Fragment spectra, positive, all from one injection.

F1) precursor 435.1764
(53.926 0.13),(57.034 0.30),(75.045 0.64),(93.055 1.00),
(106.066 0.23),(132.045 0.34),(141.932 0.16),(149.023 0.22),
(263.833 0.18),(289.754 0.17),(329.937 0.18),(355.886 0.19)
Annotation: Ion formula probably C21H27N2O8+. Confidence 0.63. It comes off at 32.1 min. Energy setting: 30.
Structure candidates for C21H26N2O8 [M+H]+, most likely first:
  O=C(Nc1ccc(Cc2ccc(NC(=O)OCC(O)CO)cc2)cc1)OCC(O)CO (in silico) 18%
  other 82%
Annotated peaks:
  57.034: C3H5O+
  75.045: C3H7O2+
  93.055: C3H9O3+
  106.066: C7H8N+
  132.045: C8H6NO+
  149.023: C8H5O3+

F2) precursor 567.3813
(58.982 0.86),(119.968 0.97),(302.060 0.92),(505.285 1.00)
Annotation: Ion formula probably C34H56KO4+. Another ion of the same compound would help confirm this. Much of the strong signal is not assigned to this ion. It comes off at 32.0 min. Energy setting: 30.

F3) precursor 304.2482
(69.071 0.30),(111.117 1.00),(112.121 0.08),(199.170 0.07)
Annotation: Likely 2,2,4-Trimethyl-1,3-pentadienol diisobutyrate, CC(C)C(=O)OCC(C)(C)C(OC(=O)C(C)C)C(C)C (C16H30O4, [M+NH4]+). Confidence 0.87. It comes off at 31.9 min. Energy setting: 30.
Structure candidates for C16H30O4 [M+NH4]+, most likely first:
  2,2,4-Trimethyl-1,3-pentadienol diisobutyrate, CC(C)C(=O)OCC(C)(C)C(OC(=O)C(C)C)C(C)C 87%
  (3-butanoyloxy-2,2,4-trimethylpentyl) butanoate, CCCC(=O)OCC(C)(C)C(OC(=O)CCC)C(C)C 4%
  other 9%
Annotated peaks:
  69.071: C5H9+
  111.117: C8H15+
  199.170: C12H23O2+

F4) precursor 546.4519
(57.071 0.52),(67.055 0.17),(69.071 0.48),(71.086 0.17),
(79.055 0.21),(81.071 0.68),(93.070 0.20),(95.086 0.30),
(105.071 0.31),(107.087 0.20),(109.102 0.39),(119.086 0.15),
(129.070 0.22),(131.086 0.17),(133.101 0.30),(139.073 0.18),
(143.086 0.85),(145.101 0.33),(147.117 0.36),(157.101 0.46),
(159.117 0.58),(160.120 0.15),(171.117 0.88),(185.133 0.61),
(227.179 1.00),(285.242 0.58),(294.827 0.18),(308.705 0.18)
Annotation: No confident match or formula. It comes off at 32.0 min. Energy setting: 30.

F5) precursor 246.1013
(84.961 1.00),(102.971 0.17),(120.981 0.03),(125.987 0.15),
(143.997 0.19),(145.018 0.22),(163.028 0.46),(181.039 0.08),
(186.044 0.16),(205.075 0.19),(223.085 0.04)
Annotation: Reads as calcium adduct ion (CaC9H20NO4+). Confidence 0.85. It comes off at 32.1 min. Energy setting: 30.

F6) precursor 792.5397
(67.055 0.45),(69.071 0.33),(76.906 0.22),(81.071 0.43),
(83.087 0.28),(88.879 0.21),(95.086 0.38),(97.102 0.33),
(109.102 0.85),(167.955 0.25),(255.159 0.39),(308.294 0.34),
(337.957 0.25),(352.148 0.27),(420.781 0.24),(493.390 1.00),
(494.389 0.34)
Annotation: No confident match or formula. It comes off at 32.3 min. Energy setting: 30.

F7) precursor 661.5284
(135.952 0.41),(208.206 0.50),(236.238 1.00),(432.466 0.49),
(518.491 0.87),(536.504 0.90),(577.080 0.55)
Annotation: A weak lead: PE-Cer 34:1;O2, C36H73N2O6P, [M+H]+. A better scan would help confirm this. Confidence 0.67. It comes off at 31.9 min. Energy setting: 30.
Annotated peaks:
  208.206: C14H26N+
  236.238: C16H30N+
  536.504: C34H66NO3+

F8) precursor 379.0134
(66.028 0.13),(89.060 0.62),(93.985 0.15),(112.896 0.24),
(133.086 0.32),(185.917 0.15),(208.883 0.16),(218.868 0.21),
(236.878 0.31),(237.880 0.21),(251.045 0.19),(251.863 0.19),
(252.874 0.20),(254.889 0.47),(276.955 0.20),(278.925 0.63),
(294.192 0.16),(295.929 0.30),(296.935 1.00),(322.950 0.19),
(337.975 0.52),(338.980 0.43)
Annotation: Reads as inorganic or metal-containing ion. Confidence 0.80. It comes off at 31.7 min. Energy setting: 30.

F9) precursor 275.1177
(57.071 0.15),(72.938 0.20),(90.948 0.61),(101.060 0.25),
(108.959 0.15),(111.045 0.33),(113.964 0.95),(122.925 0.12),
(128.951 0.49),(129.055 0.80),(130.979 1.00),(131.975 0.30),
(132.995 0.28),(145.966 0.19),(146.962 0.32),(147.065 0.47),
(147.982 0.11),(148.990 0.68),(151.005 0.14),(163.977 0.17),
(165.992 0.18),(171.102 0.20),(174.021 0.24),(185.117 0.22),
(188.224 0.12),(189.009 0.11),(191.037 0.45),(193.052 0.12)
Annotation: Reads as iron adduct ion (FeC11H25NO3+). Confidence 0.91. It comes off at 31.9 min. Energy setting: 30.

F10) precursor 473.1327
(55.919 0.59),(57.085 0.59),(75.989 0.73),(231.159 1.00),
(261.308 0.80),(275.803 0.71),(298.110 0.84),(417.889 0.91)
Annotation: Ion formula probably C21H26KN2O8+. Another ion of the same compound would help confirm this. Much of the strong signal is not assigned to this ion. It comes off at 31.9 min. Energy setting: 30.

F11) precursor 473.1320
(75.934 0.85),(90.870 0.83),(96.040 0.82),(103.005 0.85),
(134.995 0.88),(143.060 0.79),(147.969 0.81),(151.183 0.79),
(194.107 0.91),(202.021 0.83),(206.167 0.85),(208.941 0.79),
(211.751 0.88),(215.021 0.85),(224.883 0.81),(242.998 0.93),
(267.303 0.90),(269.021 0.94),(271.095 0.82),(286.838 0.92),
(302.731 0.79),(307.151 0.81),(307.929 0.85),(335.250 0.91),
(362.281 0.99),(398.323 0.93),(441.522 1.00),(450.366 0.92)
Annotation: The ion is C21H26KN2O8+. Another ion of the same compound would help confirm this. Much of the strong signal is not assigned to this ion. It comes off at 32.3 min. Energy setting: 30.

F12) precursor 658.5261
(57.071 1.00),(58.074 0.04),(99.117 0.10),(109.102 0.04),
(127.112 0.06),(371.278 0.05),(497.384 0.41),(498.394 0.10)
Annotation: Tentatively CCCCC(CC)C(=O)OCC(COC(=O)C(CC)CCCC)(COC(=O)C(CC)CCCC)COC(=O)C(CC)CCCC or a related isomer (C37H68O8, [M+NH4]+). Class: Carboxylic acids and derivatives. Confidence 0.51. It comes off at 32.2 min. Energy setting: 30.
Structure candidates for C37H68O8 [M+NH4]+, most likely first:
  CCCCC(CC)C(=O)OCC(COC(=O)C(CC)CCCC)(COC(=O)C(CC)CCCC)COC(=O)C(CC)CCCC 25%
  CCCC(CCC)C(=O)OCC(COC(=O)C(CCC)CCC)(COC(=O)C(CCC)CCC)COC(=O)C(CCC)CCC 13%
  CC(C)C(C(=O)OCC(COC(=O)C(C(C)C)C(C)C)(COC(=O)C(C(C)C)C(C)C)COC(=O)C(C(C)C)C(C)C)C(C)C 5%
  [3-octanoyloxy-2,2-bis(octanoyloxymethyl)propyl] octanoate, CCCCCCCC(=O)OCC(COC(=O)CCCCCCC)(COC(=O)CCCCCCC)COC(=O)CCCCCCC 4%
  other 53%
Annotated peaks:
  57.071: C4H9+
  99.117: C7H15+
  109.102: C8H13+
  127.112: C8H15O+
  497.384: C29H53O6+

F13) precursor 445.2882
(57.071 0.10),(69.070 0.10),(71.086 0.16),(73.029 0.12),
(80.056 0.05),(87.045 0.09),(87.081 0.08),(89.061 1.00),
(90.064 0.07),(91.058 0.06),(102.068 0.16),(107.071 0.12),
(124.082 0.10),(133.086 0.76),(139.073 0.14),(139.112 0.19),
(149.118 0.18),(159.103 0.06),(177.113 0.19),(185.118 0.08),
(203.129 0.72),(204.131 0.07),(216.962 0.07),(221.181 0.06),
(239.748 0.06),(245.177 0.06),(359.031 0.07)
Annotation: No confident match or formula. The spectrum may be mixed. It comes off at 32.1 min. Energy setting: 30.

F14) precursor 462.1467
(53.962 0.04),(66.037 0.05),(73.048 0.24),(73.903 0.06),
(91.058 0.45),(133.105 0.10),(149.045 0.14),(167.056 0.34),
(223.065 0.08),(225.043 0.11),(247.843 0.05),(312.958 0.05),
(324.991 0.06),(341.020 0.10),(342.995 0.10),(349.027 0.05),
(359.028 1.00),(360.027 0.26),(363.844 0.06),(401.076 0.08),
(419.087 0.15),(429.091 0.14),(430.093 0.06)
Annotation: Reads as siloxane background ion. Confidence 0.95. It comes off at 32.3 min. Energy setting: 30.

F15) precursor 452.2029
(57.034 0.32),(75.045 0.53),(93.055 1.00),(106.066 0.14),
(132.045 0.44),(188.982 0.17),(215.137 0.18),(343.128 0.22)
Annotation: C21H30N3O8+; most likely C21H26N2O8 as [M+NH4]+. No structure assigned. A better scan would help confirm this. Confidence 0.88. It comes off at 31.9 min. Energy setting: 30.
Structure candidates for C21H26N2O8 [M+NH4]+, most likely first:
  O=C(Nc1ccc(Cc2ccc(NC(=O)OCC(O)CO)cc2)cc1)OCC(O)CO (in silico) 17%
  O=C(Nc1ccc(Cc2ccc(NC(=O)OC(CO)CO)cc2)cc1)OC(CO)CO 5%
  other 78%
Annotated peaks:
  57.034: C3H5O+
  75.045: C3H7O2+
  93.055: C3H9O3+
  106.066: C7H8N+
  132.045: C8H6NO+
  343.128: C15H21NO8+•

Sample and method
Source given for the study: Reticulitermes speratus
Mass spectrometer: Q Exactive
Run details: organism: Reticulitermes speratus; isolate: PKMC_MT552; tissue: Primary king midgut content; sex: male
Accession: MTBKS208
